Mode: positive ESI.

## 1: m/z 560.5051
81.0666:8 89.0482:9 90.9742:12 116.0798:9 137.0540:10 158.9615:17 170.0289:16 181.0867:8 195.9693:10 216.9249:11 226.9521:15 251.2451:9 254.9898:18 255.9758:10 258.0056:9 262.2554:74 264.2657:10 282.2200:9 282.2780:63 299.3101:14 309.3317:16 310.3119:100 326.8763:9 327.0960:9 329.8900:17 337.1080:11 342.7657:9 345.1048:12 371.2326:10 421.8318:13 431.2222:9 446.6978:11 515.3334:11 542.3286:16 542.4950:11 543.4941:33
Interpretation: Best ion formula, uncertain: C36H66NO3+. RT 542 s.

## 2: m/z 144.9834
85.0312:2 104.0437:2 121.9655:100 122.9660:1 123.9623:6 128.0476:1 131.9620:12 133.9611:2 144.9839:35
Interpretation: Best ion formula, uncertain: C5H2N2NaS+. This scan alone may not settle the call. Some main peaks are unassigned, so the spectrum may be mixed. RT 548 s.

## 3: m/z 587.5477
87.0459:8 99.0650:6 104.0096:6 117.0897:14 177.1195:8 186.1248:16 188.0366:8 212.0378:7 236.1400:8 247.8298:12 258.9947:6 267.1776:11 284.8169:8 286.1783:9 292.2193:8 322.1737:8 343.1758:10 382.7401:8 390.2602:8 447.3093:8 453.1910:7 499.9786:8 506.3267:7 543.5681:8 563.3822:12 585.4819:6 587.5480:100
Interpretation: Best ion formula, uncertain: C36H72N2NaO2+. This ion alone may not settle the call. RT 526 s.

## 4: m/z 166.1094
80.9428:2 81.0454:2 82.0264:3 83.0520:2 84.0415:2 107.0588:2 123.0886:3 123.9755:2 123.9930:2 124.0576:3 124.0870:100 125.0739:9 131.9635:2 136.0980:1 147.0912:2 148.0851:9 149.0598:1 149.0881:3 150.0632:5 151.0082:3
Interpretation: Likely formula C7H11N5 ([M+H]+, ion C7H12N5+). This scan alone may not settle the call. RT 543 s.
Assigned peaks: m/z 124.0870 C6H10N3+ (loss of CH2N2)
Ranked candidates for C7H11N5 [M+H]+: 2-(4,6-dimethylpyrimidin-2-yl)guanidine, Cc1cc(C)nc(N=C(N)N)n1 0.17; 2-(2,6-dimethylpyrimidin-4-yl)guanidine, Cc1cc(N=C(N)N)nc(C)n1 0.06; none of these 0.77

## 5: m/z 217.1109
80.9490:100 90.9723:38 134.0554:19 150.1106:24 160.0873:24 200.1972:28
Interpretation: Reads as inorganic or metal-containing ion. This scan alone may not settle the call. RT 534 s.

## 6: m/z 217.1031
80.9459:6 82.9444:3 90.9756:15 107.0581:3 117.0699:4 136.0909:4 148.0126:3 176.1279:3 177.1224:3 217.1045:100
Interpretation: Reads as inorganic or metal-containing ion. This scan alone may not settle the call. RT 543 s.

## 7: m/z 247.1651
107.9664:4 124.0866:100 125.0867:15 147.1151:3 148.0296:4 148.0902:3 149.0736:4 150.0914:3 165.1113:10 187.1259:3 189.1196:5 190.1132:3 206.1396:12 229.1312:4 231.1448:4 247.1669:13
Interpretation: Best ion formula, uncertain: C12H19N6+. This scan alone may not settle the call. RT 534 s.
Assigned peaks: m/z 247.1669 C12H19N6+ precursor; m/z 206.1396 C10H16N5+ (loss of C2H3N); m/z 124.0866 C6H10N3+ (loss of C6H9N3)

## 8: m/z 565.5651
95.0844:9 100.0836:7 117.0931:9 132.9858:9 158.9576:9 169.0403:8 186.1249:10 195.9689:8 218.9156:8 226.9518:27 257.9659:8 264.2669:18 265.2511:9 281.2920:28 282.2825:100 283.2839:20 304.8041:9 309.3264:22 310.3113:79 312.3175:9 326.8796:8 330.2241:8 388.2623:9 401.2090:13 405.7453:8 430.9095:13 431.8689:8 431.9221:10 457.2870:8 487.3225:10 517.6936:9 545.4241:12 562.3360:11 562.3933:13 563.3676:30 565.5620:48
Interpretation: Ion formula C36H73N2O2+; adduct and structure open. This scan alone may not settle the call. Some main peaks are unassigned, so the spectrum may be mixed. RT 526 s.

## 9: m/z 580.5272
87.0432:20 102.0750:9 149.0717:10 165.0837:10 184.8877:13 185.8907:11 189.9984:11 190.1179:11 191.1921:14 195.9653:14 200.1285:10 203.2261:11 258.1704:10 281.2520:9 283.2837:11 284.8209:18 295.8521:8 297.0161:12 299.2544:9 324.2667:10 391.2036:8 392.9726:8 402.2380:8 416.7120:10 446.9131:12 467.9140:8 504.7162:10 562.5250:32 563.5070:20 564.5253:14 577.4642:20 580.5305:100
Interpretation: Best ion formula, uncertain: C36H70NO4+. This scan alone may not settle the call. RT 542 s.

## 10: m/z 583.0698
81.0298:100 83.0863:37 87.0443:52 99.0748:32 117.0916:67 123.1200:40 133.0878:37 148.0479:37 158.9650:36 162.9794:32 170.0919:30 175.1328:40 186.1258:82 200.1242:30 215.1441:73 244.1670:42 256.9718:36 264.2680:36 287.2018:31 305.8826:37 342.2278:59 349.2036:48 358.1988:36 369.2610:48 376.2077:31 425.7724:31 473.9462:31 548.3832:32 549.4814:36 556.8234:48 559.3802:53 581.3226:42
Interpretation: Reads as inorganic or metal-containing ion. This scan alone may not settle the call. RT 528 s.

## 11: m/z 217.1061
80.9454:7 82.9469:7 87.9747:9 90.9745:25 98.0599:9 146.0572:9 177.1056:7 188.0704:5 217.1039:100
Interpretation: Reads as inorganic or metal-containing ion. This scan alone may not settle the call. RT 530 s.

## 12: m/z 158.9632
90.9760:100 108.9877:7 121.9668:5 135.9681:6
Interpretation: Reads as inorganic or metal-containing ion. RT 541 s.

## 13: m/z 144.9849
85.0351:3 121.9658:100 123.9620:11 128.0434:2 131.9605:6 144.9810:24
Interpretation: Best ion formula, uncertain: C5H2N2NaS+. This scan alone may not settle the call. Some main peaks are unassigned, so the spectrum may be mixed. RT 529 s.

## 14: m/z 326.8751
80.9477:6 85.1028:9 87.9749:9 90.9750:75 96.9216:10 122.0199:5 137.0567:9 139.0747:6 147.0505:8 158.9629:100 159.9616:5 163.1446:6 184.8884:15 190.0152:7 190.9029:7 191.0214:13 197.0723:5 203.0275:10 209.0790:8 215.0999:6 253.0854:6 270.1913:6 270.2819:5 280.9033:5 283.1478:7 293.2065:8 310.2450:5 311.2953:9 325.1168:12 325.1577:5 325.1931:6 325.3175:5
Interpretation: Reads as inorganic or metal-containing ion. This scan alone may not settle the call. RT 543 s.

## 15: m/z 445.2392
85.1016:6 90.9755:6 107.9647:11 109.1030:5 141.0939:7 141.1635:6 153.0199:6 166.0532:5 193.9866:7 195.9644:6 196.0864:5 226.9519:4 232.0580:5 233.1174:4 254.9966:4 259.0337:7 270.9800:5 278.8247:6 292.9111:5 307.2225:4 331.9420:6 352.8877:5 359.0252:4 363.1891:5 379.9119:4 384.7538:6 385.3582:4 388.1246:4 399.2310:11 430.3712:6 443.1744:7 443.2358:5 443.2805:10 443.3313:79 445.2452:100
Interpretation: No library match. No formula scored well. Precursor loses CH2O2 to 399.2310. Low-mass fragments fit 141.1635 C10H21+, 85.1016 C6H13+. RT 537 s.

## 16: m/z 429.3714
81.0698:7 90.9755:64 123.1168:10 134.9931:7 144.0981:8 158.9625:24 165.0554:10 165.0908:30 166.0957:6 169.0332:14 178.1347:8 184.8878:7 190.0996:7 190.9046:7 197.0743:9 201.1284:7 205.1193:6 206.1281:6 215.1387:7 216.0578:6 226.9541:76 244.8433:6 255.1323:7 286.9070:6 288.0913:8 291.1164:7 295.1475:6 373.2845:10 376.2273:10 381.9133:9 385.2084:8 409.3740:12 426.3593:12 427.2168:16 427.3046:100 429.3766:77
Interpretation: Ion formula C29H49O2+; adduct and structure open. This scan alone may not settle the call. Some main peaks are unassigned, so the spectrum may be mixed. RT 547 s.

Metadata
Source: Homo sapiens
Instrument: impact
This injection: material: feces; method: C18 reverse phase, ESI positive, Maxis Impact HD; clinical group: healthy; time: day 6; extract: ethanol-water (9:1)
Title: Malawi Legume Study
Tags: Stool, metabolomics
